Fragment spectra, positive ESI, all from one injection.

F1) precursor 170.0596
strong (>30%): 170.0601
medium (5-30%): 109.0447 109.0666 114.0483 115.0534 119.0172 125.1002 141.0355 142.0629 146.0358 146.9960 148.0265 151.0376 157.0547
Best ion formula, uncertain: C11H8NO+. This scan alone may not settle the call. RT = 1.8 min

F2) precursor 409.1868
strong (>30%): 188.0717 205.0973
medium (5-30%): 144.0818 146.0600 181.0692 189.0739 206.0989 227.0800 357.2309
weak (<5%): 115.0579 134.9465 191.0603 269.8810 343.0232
The ion is C22H25N4O4+. This scan alone may not settle the call. RT = 1.9 min.
Peak formulas, by exact mass: 146.0600 C9H8NO+ | 191.0603 C13H7N2+ | 205.0973 C11H13N2O2+

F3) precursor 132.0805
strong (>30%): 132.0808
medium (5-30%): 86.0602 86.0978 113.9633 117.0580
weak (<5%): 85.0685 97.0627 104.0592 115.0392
The ion is C9H10N+. This scan alone may not settle the call. RT = 1.8 min

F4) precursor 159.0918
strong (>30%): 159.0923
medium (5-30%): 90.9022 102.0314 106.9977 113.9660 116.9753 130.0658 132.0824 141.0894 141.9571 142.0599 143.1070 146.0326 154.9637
The ion is C10H11N2+. This scan alone may not settle the call. Some main peaks are unassigned, so the spectrum may be mixed. RT = 1.8 min

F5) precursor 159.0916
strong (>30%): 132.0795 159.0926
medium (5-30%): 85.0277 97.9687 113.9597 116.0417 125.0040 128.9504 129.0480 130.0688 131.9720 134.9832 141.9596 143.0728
The ion is C10H11N2+. This scan alone may not settle the call. RT = 1.7 min

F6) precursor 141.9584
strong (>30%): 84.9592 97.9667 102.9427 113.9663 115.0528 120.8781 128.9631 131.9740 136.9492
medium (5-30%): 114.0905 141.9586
Likely inorganic or metal-containing ion. RT = 1.8 min

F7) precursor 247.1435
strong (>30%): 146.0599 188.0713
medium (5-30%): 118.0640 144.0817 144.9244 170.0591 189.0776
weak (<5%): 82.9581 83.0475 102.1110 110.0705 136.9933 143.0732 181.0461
Tentatively Hypaphorine, C[N+](C)(C)C(Cc1c[nH]c2ccccc12)C(=O)O (C14H19N2O2, [M]+). RT = 1.8 min.
Structure candidates, most likely first: Hypaphorine, C[N+](C)(C)C(Cc1c[nH]c2ccccc12)C(=O)O as [M]+, p=56% | 3-(1H-indol-3-yl)-2-(propan-2-ylamino)propanoic acid, CC(C)NC(Cc1c[nH]c2ccccc12)C(=O)O as [M+H]+, p=3% | not listed, p=41%
Peak formulas, by exact mass: 118.0640 C8H8N+ | 146.0599 C9H8NO+ | 170.0591 C11H8NO+ (C3H11NO lost) | 188.0713 C11H10NO2+ (C3H9N lost)

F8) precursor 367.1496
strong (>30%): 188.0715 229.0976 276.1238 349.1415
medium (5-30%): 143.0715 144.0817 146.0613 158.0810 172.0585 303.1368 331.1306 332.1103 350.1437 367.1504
The ion is C17H23N2O7+. This scan alone may not settle the call. RT = 1.8 min

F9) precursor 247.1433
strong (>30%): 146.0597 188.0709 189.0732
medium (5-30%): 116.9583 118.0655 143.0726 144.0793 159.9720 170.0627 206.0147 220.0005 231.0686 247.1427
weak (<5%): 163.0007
The ion is C14H19N2O2+. This scan alone may not settle the call. RT = 1.8 min.
Peak formulas, by exact mass: 118.0655 C8H8N+ | 146.0597 C9H8NO+ | 188.0709 C11H10NO2+ (C3H9N lost) | 247.1427 C14H19N2O2+ precursor

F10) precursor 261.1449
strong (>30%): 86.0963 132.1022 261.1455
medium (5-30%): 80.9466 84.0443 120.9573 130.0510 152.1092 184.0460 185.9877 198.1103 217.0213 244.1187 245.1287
[M+H]+ of C11H20N2O5; a weak lead is gamma-Glutamylleucine, CC(C)CC(NC(=O)CCC(N)C(=O)O)C(=O)O or something close to it. RT = 1.8 min

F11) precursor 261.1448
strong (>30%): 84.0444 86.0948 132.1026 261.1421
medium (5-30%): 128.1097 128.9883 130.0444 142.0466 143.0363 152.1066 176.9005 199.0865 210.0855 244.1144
Precursor loses C5H7NO3 to 132.1026. By mass alone: 152.1066 C9H14NO+, 84.0444 C4H6NO+. Commonly read as 84.0444 (glutamate or glutamine fragment), though other structures fit. RT = 1.8 min

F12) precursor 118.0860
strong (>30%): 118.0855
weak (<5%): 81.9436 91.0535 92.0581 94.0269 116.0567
Best ion formula, uncertain: C5H12NO2+. This scan alone may not settle the call. RT = 1.8 min

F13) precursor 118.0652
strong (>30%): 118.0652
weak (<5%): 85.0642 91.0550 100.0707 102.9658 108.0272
Best ion formula, uncertain: C8H8N+. Possibly formed in the source. RT = 1.9 min

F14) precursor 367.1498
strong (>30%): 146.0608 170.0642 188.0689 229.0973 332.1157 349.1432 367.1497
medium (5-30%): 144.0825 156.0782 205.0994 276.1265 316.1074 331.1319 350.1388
The ion is C17H23N2O7+. This scan alone may not settle the call. RT = 1.9 min

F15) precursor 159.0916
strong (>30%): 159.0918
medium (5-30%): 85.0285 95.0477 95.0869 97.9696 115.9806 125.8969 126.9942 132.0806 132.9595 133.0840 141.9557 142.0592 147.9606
Best ion formula, uncertain: C10H11N2+. RT = 1.8 min

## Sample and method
Source: Homo sapiens
Instrument: maXis 4G
Preparation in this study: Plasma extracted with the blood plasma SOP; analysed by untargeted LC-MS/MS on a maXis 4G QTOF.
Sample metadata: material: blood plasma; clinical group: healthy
Study: Nobel twin study blood plasma
Accession: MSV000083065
